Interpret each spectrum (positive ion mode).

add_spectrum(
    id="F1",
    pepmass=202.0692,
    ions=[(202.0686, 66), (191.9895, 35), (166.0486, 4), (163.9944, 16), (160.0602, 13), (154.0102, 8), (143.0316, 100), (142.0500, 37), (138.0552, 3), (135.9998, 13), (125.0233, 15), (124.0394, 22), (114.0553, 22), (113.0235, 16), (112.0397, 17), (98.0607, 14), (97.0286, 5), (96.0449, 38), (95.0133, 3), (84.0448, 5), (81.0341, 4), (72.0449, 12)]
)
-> C6H13NNaO5+; most likely C6H13NO5 as [M+Na]+. No structure assigned. Observed at 54 s.
Annotated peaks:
  m/z 202.0686 precursor
  m/z 160.0602 C6H10NO4+ (H3NaO lost)
  m/z 143.0316 C4H8NaO4+ (C2H5NO lost)
  m/z 142.0500 C6H8NO3+ (H5NaO2 lost)
  m/z 125.0233 C6H5O3+ (H8NNaO2 lost)
  m/z 124.0394 C6H6NO2+ (H7NaO3 lost)
  m/z 114.0553 C5H8NO2+ (CH5NaO3 lost)
  m/z 113.0235 C5H5O3+ (CH8NNaO2 lost)
  m/z 112.0397 C5H6NO2+ (CH7NaO3 lost)
  m/z 98.0607 C5H8NO+ (CH5NaO4 lost)
  m/z 97.0286 C5H5O2+ (CH8NNaO3 lost)
  m/z 96.0449 C5H6NO+ (CH7NaO4 lost)
  m/z 84.0448 C4H6NO+ (C2H7NaO4 lost)
  m/z 81.0341 C5H5O+ (CH8NNaO4 lost)
  m/z 72.0449 C3H6NO+ (C3H7NaO4 lost)

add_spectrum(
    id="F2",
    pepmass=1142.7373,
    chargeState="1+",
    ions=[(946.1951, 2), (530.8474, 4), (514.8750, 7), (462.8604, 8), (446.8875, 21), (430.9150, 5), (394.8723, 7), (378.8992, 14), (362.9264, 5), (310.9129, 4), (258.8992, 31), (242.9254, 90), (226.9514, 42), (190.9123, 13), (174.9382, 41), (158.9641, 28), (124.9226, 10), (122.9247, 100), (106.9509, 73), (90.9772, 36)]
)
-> Likely salt cluster ion: C16H16O32Na15K2+. Observed at 60 s.

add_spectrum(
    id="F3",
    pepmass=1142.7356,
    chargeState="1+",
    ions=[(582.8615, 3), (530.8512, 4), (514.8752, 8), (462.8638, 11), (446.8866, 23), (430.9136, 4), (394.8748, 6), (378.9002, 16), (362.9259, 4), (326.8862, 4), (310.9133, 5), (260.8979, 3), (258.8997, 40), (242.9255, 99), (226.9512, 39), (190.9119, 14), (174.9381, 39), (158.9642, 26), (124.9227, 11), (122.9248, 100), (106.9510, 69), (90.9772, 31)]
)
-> Likely salt cluster ion: C16H16O32Na15K2+. Observed at 62 s.

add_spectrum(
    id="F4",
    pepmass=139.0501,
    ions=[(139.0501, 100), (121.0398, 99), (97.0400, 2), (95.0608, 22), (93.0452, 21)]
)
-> Likely Urocanic acid, O=C(O)C=Cc1cnc[nH]1 (C6H6N2O2, [M+H]+). Observed at 75 s.
Structure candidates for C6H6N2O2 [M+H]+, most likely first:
  Urocanic acid, O=C(O)C=Cc1cnc[nH]1: 0.81
  something else: 0.19
Annotated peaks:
  m/z 139.0501 precursor
  m/z 121.0398 C6H5N2O+ (H2O lost)
  m/z 95.0608 C5H7N2+ (CO2 lost)
  m/z 93.0452 C5H5N2+ (CH2O2 lost)

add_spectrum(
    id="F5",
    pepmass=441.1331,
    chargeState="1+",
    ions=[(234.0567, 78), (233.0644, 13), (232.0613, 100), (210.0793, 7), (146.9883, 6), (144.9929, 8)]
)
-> Tentative composition C14H30N2NaO8S2+. Observed at 79 s.
Annotated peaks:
  m/z 210.0793 C7H16NO4S+
  m/z 144.9929 C3H6NaO3S+

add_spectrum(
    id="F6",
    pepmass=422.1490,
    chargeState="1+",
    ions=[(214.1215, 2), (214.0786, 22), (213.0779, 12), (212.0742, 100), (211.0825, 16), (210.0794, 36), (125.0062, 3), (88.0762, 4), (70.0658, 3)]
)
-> No confident formula. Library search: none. Observed at 86 s.

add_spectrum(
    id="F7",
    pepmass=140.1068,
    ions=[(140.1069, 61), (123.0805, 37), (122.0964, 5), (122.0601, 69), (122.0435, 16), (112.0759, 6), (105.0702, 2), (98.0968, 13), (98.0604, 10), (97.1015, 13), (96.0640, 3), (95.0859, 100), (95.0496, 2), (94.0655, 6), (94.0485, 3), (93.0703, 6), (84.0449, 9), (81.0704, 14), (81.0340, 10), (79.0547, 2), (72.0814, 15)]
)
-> C8H14NO+; most likely C8H13NO as [M+H]+. No structure assigned. Observed at 86 s.
Annotated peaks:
  m/z 140.1069 precursor
  m/z 123.0805 C8H11O+ (NH3 lost)
  m/z 122.0964 C8H12N+ (H2O lost)
  m/z 112.0759 C6H10NO+ (C2H4 lost)
  m/z 98.0968 C6H12N+ (C2H2O lost)
  m/z 98.0604 C5H8NO+ (C3H6 lost)
  m/z 97.1015 C7H13+ (HNCO lost)
  m/z 95.0859 C7H11+ (CH3NO lost)
  m/z 94.0655 C6H8N+ (C2H6O lost)
  m/z 93.0703 C7H9+ (CH5NO lost)
  m/z 84.0449 C4H6NO+ (C4H8 lost)
  m/z 81.0704 C6H9+ (C2H5NO lost)
  m/z 81.0340 C5H5O+ (C3H9N lost)
  m/z 72.0814 C4H10N+ (C4H4O lost)

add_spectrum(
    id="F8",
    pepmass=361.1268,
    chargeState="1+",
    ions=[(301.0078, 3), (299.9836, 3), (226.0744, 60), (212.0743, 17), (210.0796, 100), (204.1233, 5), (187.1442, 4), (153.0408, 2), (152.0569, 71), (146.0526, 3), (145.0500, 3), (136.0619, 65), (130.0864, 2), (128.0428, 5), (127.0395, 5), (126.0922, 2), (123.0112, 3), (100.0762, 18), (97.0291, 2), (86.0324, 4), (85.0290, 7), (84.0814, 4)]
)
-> By mass alone: 136.0619 C5H6N5+, 127.0395 C6H7O3+, 100.0762 C5H10NO+, 85.0290 C4H5O2+. Often a marker: 136.0619 (protonated adenine); isomers are possible. No confident formula. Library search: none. Observed at 90 s.

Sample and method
Mass spectrometer: Q Exactive
Run type: medium control
Extract: methanol
Medium: MYM
Data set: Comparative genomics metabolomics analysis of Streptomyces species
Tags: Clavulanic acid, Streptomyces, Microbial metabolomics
